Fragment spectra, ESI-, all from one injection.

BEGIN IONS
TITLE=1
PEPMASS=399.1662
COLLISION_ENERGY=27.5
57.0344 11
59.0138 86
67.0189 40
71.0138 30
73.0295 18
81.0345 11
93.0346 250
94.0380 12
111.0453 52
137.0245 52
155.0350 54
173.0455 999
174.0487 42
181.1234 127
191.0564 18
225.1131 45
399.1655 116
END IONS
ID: By mass alone: 137.0245 C7H5O3-, 111.0453 C6H7O2-, 93.0346 C6H5O-, 59.0138 C2H3O2-.

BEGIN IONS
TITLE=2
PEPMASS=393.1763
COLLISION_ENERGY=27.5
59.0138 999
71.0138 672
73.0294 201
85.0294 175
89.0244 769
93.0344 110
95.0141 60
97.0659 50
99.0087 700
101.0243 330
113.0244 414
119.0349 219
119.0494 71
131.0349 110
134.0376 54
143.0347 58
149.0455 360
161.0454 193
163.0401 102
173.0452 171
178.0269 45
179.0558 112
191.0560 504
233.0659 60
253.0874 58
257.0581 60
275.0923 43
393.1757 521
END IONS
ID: Likely formula C17H30O10 ([M-H]-, ion C17H29O10-). Likely class: Fatty Acyls. Confidence 0.94.
Annotated peaks: 59.0138 C2H3O2- | 71.0138 C3H3O2- | 73.0294 C3H5O2- | 85.0294 C4H5O2- | 89.0244 C3H5O3- | 93.0344 C6H5O- | 95.0141 C5H3O2- | 97.0659 C6H9O- | 99.0087 C4H3O3- | 101.0243 C4H5O3- | 113.0244 C5H5O3- | 119.0349 C4H7O4- | 131.0349 C5H7O4- | 143.0347 C6H7O4- | 149.0455 C5H9O5- | 161.0454 C6H9O5- | 163.0401 C9H7O3- | 173.0452 C7H9O5- | 179.0558 C6H11O6- | 191.0560 C7H11O6- | 393.1757 C17H29O10- (precursor)
Structure candidates for C17H30O10 [M-H]-, most likely first: CCC=CCCOC1OC(COC2OCC(O)(CO)C2O)C(O)C(O)C1O (23%) | not listed (77%)

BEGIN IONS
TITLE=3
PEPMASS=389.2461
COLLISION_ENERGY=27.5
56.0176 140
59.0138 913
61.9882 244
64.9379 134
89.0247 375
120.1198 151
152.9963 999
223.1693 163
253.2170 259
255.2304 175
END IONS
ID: By mass alone: 89.0247 C3H5O3-, 59.0138 C2H3O2-. Candidate ion formulas, none certain: C20H38O5P- 0.31.

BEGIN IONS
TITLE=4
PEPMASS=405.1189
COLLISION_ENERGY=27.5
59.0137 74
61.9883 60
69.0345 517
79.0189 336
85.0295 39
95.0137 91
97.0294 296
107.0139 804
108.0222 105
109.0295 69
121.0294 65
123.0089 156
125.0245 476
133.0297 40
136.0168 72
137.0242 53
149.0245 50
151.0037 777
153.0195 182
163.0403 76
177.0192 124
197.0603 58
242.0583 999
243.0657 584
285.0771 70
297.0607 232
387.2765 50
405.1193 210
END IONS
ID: Tentatively trichocarpin, O=C(OCc1ccccc1)c1cc(O)ccc1OC1OC(CO)C(O)C(O)C1O or a related isomer (C20H22O9, [M-H]-). Likely class: Organooxygen compounds. Confidence 0.52.
Annotated peaks: 59.0137 C2H3O2- | 69.0345 C4H5O- | 79.0189 C5H3O- | 95.0137 C5H3O2- | 97.0294 C5H5O2- | 108.0222 C6H4O2-• | 109.0295 C6H5O2- | 121.0294 C7H5O2- | 125.0245 C6H5O3- | 133.0297 C8H5O2- | 137.0242 C7H5O3- | 149.0245 C8H5O3- | 153.0195 C7H5O4- | 163.0403 C9H7O3- | 177.0192 C9H5O4- | 242.0583 C14H10O4-• | 285.0771 C16H13O5- | 405.1193 C20H21O9- (precursor)
Structure candidates for C20H22O9 [M-H]-, most likely first: trichocarpin, O=C(OCc1ccccc1)c1cc(O)ccc1OC1OC(CO)C(O)C(O)C1O (52%) | not listed (48%)

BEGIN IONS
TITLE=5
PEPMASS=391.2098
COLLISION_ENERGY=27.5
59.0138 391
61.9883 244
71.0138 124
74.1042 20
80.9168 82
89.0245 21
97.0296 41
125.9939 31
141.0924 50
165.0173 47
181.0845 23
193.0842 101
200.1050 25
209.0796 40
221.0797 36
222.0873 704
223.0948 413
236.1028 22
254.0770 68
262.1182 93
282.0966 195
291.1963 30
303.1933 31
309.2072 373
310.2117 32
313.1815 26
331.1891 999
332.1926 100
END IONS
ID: Neutral losses: C2H4O2 to 331.1891. By mass alone: 71.0138 C3H3O2-, 59.0138 C2H3O2-.

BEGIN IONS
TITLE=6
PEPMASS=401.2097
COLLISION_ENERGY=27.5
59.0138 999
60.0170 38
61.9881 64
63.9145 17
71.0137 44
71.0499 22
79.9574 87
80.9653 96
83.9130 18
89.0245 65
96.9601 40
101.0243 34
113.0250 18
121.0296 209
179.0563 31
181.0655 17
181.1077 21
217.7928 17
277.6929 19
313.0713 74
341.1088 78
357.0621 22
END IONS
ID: By mass alone: 89.0245 C3H5O3-, 59.0138 C2H3O2-.

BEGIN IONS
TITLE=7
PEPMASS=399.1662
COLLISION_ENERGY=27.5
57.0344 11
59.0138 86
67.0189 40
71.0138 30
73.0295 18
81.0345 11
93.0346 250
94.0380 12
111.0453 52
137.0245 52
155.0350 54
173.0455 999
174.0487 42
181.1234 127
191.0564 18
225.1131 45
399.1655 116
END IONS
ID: By mass alone: 137.0245 C7H5O3-, 111.0453 C6H7O2-, 93.0346 C6H5O-, 59.0138 C2H3O2-.

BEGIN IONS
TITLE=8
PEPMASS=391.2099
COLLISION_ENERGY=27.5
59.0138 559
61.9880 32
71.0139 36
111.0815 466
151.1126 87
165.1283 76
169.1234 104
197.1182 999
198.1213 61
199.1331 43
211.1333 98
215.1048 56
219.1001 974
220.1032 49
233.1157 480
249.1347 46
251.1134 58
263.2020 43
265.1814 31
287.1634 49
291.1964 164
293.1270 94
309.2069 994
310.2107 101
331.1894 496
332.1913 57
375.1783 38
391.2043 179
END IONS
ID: Neutral losses: C2H4O2 to 331.1894. By mass alone: 169.1234 C10H17O2-, 111.0815 C7H11O-, 59.0138 C2H3O2-.

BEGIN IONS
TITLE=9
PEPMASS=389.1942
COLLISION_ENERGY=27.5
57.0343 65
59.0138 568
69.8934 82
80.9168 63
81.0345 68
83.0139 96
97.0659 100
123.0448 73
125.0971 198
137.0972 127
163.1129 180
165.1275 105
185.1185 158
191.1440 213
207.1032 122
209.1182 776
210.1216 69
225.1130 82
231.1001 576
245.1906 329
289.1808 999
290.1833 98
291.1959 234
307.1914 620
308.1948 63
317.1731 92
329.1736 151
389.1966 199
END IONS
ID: Neutral losses: C2H4O2 to 329.1736. By mass alone: 163.1129 C11H15O-, 137.0972 C9H13O-, 125.0971 C8H13O-, 97.0659 C6H9O-, 83.0139 C4H3O2-, 81.0345 C5H5O-, 59.0138 C2H3O2-, 57.0343 C3H5O-.

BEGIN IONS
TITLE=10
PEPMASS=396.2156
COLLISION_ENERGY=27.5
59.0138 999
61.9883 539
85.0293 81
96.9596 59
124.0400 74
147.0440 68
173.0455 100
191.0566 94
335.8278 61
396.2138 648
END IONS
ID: Candidate ion formulas, none certain: C17H35NO7P- 0.80. Under C17H35NO7P-: peaks explained: 124.0400 C6H6NO2-, 85.0293 C4H5O2-, 59.0138 C2H3O2-.

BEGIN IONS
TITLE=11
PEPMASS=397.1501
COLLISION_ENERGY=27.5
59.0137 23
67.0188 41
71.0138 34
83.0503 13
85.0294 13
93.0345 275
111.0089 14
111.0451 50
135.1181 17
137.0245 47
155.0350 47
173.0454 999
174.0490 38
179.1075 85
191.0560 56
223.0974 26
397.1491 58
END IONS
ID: Best ion formula, uncertain: C19H25O9-. Confidence 0.51.
Annotated peaks: 67.0188 C4H3O- | 93.0345 C6H5O- | 111.0451 C6H7O2- | 137.0245 C7H5O3- | 155.0350 C7H7O4- | 173.0454 C7H9O5- | 179.1075 C11H15O2- | 191.0560 C7H11O6- | 397.1491 C19H25O9- (precursor)

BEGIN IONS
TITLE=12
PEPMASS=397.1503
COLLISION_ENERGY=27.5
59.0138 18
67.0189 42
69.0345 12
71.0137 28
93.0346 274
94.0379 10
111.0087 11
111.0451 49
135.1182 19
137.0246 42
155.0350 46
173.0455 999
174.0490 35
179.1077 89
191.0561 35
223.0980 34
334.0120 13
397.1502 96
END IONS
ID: Best ion formula, uncertain: C19H25O9-. Confidence 0.51.
Annotated peaks: 67.0189 C4H3O- | 93.0346 C6H5O- | 111.0451 C6H7O2- | 137.0246 C7H5O3- | 155.0350 C7H7O4- | 173.0455 C7H9O5- | 179.1077 C11H15O2- | 397.1502 C19H25O9- (precursor)

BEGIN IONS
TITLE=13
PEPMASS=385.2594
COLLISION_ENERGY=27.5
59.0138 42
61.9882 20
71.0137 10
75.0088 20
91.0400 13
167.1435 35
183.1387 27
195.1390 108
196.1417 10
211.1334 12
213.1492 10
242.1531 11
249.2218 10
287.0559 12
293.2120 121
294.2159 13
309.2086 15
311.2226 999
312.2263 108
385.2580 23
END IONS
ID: Ion formula C21H37O6-; adduct and structure open.

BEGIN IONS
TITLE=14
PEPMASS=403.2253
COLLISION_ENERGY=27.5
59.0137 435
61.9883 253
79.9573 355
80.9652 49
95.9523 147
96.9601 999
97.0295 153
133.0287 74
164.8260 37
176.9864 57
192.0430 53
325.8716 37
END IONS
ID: By mass alone: 97.0295 C5H5O2-, 59.0137 C2H3O2-.

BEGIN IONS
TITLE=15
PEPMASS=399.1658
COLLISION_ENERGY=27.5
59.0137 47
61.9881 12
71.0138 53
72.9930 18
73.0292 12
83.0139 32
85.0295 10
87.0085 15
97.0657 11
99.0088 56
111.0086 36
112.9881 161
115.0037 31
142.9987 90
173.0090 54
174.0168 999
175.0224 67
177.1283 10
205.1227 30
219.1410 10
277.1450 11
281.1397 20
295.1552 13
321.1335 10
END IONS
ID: Best ion formula, uncertain: C19H27O9-. Confidence 0.82.
Annotated peaks: 59.0137 C2H3O2- | 71.0138 C3H3O2- | 99.0088 C4H3O3- | 112.9881 C4HO4- | 142.9987 C5H3O5- | 173.0090 C6H5O6- | 174.0168 C6H6O6-•

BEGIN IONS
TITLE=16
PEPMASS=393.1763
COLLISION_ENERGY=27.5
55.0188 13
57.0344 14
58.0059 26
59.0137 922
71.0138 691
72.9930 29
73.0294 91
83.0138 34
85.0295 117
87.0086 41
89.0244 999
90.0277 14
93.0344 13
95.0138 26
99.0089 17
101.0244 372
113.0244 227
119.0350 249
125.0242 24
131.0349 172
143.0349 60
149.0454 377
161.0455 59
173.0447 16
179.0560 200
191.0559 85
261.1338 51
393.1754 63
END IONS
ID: Likely formula C17H30O10 ([M-H]-, ion C17H29O10-). Likely class: Fatty Acyls. Confidence 0.96.
Annotated peaks: 59.0137 C2H3O2- | 71.0138 C3H3O2- | 73.0294 C3H5O2- | 85.0295 C4H5O2- | 87.0086 C3H3O3- | 89.0244 C3H5O3- | 101.0244 C4H5O3- | 113.0244 C5H5O3- | 119.0350 C4H7O4- | 131.0349 C5H7O4- | 143.0349 C6H7O4- | 149.0454 C5H9O5- | 161.0455 C6H9O5- | 179.0560 C6H11O6- | 191.0559 C7H11O6- | 393.1754 C17H29O10- (precursor)
Structure candidates for C17H30O10 [M-H]-, most likely first: CCC=CCCOC1OC(COC2OCC(O)(CO)C2O)C(O)C(O)C1O (23%) | not listed (77%)

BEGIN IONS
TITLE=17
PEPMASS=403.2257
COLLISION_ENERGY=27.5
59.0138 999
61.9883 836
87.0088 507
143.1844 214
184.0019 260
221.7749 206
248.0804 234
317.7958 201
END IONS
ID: By mass alone: 87.0088 C3H3O3-, 59.0138 C2H3O2-.

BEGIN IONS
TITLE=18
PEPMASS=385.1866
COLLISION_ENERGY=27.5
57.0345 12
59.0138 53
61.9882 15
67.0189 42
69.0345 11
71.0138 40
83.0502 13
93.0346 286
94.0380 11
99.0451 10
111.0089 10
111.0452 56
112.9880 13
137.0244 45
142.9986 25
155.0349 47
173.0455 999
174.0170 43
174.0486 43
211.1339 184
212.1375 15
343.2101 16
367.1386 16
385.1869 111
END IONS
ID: Best ion formula, uncertain: C19H29O8-. Confidence 0.51.
Annotated peaks: 59.0138 C2H3O2- | 67.0189 C4H3O- | 71.0138 C3H3O2- | 93.0346 C6H5O- | 111.0452 C6H7O2- | 137.0244 C7H5O3- | 155.0349 C7H7O4- | 173.0455 C7H9O5- | 211.1339 C12H19O3- | 385.1869 C19H29O8- (precursor)

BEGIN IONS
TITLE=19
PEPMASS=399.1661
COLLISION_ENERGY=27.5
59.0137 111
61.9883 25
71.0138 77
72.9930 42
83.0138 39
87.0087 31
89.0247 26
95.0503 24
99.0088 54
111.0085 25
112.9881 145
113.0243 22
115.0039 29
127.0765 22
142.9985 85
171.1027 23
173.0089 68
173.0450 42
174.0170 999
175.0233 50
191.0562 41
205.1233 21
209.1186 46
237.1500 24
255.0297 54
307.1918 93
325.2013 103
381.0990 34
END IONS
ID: Best ion formula, uncertain: C19H27O9-. Confidence 0.82.
Annotated peaks: 59.0137 C2H3O2- | 71.0138 C3H3O2- | 72.9930 C2HO3- | 99.0088 C4H3O3- | 112.9881 C4HO4- | 142.9985 C5H3O5- | 173.0089 C6H5O6- | 174.0170 C6H6O6-• | 191.0562 C7H11O6- | 209.1186 C12H17O3-

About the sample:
Organism listed for the study: Broussonetia papyrifera
MS platform: Q Exactive
Study: Reference metabolome of Broussonetia papyrifera, several tissues, redundant spectra removed
